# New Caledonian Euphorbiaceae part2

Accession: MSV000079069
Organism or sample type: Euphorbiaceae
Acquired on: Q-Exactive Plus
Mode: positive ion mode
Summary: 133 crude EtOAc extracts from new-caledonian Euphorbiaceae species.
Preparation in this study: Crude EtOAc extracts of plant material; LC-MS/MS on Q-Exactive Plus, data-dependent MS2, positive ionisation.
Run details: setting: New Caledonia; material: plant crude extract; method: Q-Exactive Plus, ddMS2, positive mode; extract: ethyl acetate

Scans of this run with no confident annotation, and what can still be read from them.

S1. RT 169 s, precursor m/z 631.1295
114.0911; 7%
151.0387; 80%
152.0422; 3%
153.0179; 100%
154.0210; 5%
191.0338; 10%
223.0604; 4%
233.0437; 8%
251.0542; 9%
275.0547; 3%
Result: By mass alone: 151.0387 C8H7O3+, 114.0911 C6H12NO+.

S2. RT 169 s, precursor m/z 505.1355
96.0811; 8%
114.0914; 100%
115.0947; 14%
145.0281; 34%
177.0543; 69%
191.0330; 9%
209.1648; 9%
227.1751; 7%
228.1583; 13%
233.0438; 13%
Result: By mass alone: 114.0914 C6H12NO+, 96.0811 C6H10N+.

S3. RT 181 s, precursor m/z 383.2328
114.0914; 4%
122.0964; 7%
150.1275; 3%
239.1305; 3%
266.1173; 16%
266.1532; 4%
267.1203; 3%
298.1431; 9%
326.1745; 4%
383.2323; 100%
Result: By mass alone: 150.1275 C10H16N+, 122.0964 C8H12N+, 114.0914 C6H12NO+.
